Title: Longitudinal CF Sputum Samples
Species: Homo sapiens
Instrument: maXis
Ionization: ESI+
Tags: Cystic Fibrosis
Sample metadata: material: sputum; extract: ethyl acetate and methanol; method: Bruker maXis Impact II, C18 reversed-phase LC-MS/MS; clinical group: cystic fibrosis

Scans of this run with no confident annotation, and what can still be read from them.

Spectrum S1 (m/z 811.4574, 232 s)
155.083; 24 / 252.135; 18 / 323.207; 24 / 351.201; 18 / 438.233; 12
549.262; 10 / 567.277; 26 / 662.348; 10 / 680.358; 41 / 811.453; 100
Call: Tentative composition C37H63N8O12+.

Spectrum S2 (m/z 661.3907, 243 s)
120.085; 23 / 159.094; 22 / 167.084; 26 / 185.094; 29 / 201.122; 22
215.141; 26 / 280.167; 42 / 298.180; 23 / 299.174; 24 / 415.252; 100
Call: C33H53N6O8+; most likely C33H52N6O8 as [M+H]+. No structure assigned. This scan alone may not settle the call.

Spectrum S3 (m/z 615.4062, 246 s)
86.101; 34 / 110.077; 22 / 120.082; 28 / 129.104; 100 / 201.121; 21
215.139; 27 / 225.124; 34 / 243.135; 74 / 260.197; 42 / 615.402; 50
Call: Main product ions: 260.197 C12H26N3O3+, 225.124 C11H17N2O3+, 129.104 C6H13N2O+. Tentative composition C29H55N6O8+.
Ranked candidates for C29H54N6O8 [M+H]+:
  CCC(C)C(N)C(=O)NC(CCC(=O)O)C(=O)NC(C(=O)NC(CCCCN)C(=O)NC(C(=O)O)C(C)CC)C(C)CC (in silico), p=0.11
  something else, p=0.89

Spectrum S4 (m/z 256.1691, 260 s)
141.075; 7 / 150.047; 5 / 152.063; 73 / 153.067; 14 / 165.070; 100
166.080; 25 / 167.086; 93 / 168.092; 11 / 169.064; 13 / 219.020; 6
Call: Fragment formulas: 169.064 C12H9O+, 167.086 C13H11+. Composition C17H22NO+; not identified further.

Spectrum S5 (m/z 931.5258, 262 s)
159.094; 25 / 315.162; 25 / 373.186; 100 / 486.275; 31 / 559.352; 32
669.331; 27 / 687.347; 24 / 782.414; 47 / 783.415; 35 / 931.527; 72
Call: C44H71N10O12+; most likely C44H70N10O12 as [M+H]+. No structure assigned. This scan alone may not settle the call.

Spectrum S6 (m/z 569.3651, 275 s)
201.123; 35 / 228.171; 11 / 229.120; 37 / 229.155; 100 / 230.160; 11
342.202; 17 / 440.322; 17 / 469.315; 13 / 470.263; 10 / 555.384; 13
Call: Neutral losses: C5H7NO3 to 440.322. Tentative composition C27H49N6O7+. This scan alone may not settle the call.

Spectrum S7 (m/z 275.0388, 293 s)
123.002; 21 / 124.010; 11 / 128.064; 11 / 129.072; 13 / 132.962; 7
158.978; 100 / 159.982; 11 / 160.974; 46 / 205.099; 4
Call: Peaks explained: 158.978 C7H5Cl2+, 123.002 C7H4Cl+. Tentative composition C16H13Cl2+.

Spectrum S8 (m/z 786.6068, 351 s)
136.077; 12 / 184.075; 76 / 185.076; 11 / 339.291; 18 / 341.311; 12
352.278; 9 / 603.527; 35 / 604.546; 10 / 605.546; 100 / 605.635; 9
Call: Tentative composition C44H85NO8P+. Likely class: Glycerophospholipids. This scan alone may not settle the call.

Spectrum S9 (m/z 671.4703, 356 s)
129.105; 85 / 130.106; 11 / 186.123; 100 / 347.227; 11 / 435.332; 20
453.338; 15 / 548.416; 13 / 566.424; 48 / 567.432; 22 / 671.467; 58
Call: C33H63N6O8+; most likely C33H62N6O8 as [M+H]+. No structure assigned.

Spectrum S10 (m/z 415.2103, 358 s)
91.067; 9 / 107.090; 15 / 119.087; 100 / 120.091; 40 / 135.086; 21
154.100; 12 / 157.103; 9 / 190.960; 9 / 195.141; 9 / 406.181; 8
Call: C24H31O6+; most likely C24H30O6 as [M+H]+. No structure assigned.

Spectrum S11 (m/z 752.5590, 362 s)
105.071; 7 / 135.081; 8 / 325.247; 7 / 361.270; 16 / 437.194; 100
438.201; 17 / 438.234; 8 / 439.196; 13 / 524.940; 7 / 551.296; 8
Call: Main product ions: 135.081 C9H11O+, 105.071 C8H9+. Tentative composition C43H79NO7P+. Much of the strong signal is not assigned to this ion.

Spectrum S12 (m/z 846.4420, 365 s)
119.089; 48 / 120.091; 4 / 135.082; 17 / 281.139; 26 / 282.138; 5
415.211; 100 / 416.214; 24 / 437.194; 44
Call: C48H64NO12+; most likely C24H30O6 as [2M+NH4]+. No structure assigned. This ion alone may not settle the call.

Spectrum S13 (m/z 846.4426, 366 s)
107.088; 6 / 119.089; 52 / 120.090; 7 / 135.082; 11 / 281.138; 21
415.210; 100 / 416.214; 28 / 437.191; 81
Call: Tentative composition C48H64NO12+. This ion alone may not settle the call.

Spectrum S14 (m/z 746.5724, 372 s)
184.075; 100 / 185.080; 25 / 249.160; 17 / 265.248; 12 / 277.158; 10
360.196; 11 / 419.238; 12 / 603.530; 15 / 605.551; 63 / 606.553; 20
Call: Tentative composition C41H81NO8P+. Likely class: Glycerophospholipids.

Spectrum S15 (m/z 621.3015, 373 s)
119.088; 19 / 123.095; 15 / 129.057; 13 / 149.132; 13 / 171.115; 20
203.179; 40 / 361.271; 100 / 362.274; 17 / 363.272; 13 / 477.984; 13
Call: A weak lead: LPI 20:4, C29H49O12P, [M+H]+. This scan alone may not settle the call.

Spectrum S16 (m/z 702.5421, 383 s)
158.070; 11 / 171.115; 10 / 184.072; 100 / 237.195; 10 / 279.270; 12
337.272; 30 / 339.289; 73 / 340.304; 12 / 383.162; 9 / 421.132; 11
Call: Tentative composition C39H77NO7P+.

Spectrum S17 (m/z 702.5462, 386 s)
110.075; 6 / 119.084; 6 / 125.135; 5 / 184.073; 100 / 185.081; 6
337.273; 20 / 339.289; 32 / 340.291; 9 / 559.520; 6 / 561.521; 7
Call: Composition C39H77NO7P+; not identified further. This scan alone may not settle the call.

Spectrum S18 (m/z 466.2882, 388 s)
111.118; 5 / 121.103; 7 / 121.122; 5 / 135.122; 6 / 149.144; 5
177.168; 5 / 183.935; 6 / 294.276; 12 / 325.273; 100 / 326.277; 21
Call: Neutral losses: C2H8NO4P to 325.273. Tentative composition C22H45NO7P+.

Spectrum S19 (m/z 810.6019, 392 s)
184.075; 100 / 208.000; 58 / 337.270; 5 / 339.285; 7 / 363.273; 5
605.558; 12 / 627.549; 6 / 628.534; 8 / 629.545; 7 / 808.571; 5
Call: C46H85NO8P+; most likely C46H84NO8P as [M+H]+. No structure assigned.

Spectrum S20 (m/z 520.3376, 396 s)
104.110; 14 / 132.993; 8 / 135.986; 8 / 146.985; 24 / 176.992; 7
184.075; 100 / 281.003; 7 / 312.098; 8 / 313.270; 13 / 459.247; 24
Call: C26H51NO7P+; most likely C26H50NO7P as [M+H]+. No structure assigned.

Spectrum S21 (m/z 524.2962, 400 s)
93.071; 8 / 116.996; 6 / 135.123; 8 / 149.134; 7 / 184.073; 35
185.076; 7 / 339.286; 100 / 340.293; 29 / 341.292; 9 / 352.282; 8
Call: Assigned ions: 149.134 C11H17+, 93.071 C7H9+. Probably LPS 18:1, C24H46NO9P, as [M+H]+.

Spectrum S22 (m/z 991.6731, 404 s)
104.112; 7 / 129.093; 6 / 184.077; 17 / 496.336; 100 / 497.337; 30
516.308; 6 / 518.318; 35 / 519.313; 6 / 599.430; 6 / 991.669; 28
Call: Composition C48H101N2O14P2+; not identified further. This scan alone may not settle the call.

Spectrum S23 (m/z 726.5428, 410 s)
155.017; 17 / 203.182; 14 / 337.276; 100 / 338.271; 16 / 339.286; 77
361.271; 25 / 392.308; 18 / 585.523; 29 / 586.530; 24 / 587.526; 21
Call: Neutral losses: C2H8NO4P to 585.523. Tentative composition C41H77NO7P+. Likely class: Glycerophospholipids.

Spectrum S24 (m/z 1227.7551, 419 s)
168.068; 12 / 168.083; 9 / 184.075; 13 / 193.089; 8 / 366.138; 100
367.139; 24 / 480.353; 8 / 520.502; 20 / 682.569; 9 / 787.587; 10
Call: Fragments: 168.083 C12H10N+, 168.068 C8H10NO3+. Tentative composition C60H111N2O23+.
Ranked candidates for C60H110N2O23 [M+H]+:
  Gb4Cer d18:1/16:0, CCCCCCCCCCCCCC=CC(O)C(COC1OC(CO)C(OC2OC(CO)C(OC3OC(CO)C(O)C(OC4OC(CO)C(O)C(O)C4NC(C)=O)C3O)C(O)C2O)C(O)C1O)NC(=O)CCCCCCCCCCCCCCC, p=0.09
  GA1 d18:1/16:0, CCCCCCCCCCCCCC=CC(O)C(COC1OC(CO)C(OC2OC(CO)C(OC3OC(CO)C(O)C(OC4OC(CO)C(O)C(O)C4O)C3NC(C)=O)C(O)C2O)C(O)C1O)NC(=O)CCCCCCCCCCCCCCC, p=0.07
  GA1 d20:0/14:1, CCCCC=CCCCCCCCC(=O)NC(COC1OC(CO)C(OC2OC(CO)C(OC3OC(CO)C(O)C(OC4OC(CO)C(O)C(O)C4O)C3NC(C)=O)C(O)C2O)C(O)C1O)C(O)CCCCCCCCCCCCCCCCC, p=0.03
  something else, p=0.81

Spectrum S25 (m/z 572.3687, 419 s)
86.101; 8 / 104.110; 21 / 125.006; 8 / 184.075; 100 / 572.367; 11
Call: A weak lead: LPC 22:4, C30H54NO7P, [M+H]+.

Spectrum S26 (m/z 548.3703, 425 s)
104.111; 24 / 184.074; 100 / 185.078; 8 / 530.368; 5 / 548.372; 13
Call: A weak lead: LPC 20:2, C28H54NO7P, [M+H]+.

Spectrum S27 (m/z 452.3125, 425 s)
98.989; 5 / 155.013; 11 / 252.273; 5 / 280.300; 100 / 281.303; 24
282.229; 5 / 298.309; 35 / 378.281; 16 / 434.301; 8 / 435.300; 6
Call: A weak lead: LPE O-17:1, C22H46NO6P, [M+H]+. This scan alone may not settle the call.

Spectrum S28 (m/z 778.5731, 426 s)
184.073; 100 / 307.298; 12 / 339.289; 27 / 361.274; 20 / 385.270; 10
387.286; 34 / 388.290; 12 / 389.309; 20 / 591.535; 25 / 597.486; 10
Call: Peaks explained: 389.309 C25H41O3+, 361.274 C23H37O3+, 339.289 C21H39O3+, 307.298 C21H39O+. Tentative composition C45H81NO7P+.

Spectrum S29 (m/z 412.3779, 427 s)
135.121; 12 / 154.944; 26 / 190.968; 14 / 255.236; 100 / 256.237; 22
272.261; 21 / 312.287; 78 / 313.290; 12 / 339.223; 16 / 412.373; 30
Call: Tentative composition C25H50NO3+.

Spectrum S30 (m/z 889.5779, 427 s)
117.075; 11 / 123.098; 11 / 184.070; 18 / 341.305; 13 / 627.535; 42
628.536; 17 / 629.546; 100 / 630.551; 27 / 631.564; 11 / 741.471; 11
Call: Probably PI 38:3, C47H85O13P, as [M+H]+.
